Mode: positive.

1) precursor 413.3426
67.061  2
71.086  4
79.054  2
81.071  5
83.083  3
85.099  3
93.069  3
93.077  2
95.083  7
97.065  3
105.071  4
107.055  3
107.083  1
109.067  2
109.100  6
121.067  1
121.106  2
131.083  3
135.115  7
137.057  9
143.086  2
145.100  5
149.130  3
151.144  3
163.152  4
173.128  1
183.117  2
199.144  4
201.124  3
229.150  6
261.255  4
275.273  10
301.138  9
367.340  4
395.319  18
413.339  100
Best ion formula, uncertain: C28H45O2+. tR 9.7 min.

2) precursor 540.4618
60.083  7
81.075  4
99.045  6 = C5H7O2+
109.101  13 = C8H13+
121.103  9
123.116  5 = C9H15+
137.129  8
167.143  32 = C11H19O+
233.189  10 = C16H25O+
251.200  100 = C16H27O2+
269.215  32
522.443  15
522.461  15
Best ion formula, uncertain: C32H62NO5+. (p = 0.68). tR 9.7 min.

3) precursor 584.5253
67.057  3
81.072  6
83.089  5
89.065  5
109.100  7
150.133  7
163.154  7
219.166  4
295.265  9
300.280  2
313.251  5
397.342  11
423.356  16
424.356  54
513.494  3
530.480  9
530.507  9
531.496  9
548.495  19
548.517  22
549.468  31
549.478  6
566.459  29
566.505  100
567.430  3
Best ion formula, uncertain: C35H70NO5+. Some main peaks are unassigned, so the spectrum may be mixed. tR 9.7 min.

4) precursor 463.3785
67.054  8 = C5H7+
69.072  2
81.073  9
95.087  15 = C7H11+
107.086  25 = C8H11+
109.103  13
133.101  13 = C10H13+
139.148  6 = C10H19+
147.117  12 = C11H15+
149.133  6 = C11H17+
151.070  3
155.072  9
159.118  13 = C12H15+
163.155  10
165.086  6
197.131  14 = C15H17+
201.162  4
213.159  11
213.174  11
227.177  15 = C17H23+
241.203  12
342.017  5
381.353  100 = C28H45+
391.340  10
399.361  68 = C28H47O+
409.331  28 = C25H45O4+
427.339  54
427.363  93
445.320  21
445.349  11
445.371  16 = C29H49O3+
445.396  16
446.366  21
463.380  16 = precursor
Best ion formula, uncertain: C29H51O4+. (p = 0.87). tR 9.7 min.

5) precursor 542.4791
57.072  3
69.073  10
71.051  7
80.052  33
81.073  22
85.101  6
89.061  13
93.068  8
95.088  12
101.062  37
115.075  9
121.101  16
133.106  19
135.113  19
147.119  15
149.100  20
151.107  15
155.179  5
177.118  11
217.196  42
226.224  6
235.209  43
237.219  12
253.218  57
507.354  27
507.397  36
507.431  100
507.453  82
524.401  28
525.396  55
Best ion formula, uncertain: C32H64NO5+. Some main peaks are unassigned, so the spectrum may be mixed. tR 9.7 min.

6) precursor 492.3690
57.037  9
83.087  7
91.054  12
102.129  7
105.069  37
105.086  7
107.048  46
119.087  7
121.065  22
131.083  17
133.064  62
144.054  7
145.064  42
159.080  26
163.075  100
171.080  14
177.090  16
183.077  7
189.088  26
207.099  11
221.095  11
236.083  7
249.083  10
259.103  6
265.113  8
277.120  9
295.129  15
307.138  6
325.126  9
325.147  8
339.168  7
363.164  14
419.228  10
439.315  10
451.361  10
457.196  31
By mass alone: 102.129 C6H16N+, 91.054 C7H7+. tR 9.7 min.

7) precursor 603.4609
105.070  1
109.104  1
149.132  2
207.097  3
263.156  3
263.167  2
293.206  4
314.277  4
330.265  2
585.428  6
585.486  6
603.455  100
Best ion formula, uncertain: C35H64NaO6+. This ion alone may not settle the call. tR 9.7 min.

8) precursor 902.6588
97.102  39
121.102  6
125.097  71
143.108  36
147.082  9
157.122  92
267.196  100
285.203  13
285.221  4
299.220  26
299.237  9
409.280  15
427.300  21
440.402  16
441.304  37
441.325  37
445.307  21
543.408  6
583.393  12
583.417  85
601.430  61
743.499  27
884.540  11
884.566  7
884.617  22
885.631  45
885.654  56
Precursor loses NH3 to 885.631. By mass alone: 121.102 C9H13+, 97.102 C7H13+. tR 9.7 min.

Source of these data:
Source given for the study: unidentified soil organisms
Instrument: TripleTOF 5600
Sample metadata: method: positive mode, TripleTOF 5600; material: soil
Title: Nitrogen deposition soil samples
Repository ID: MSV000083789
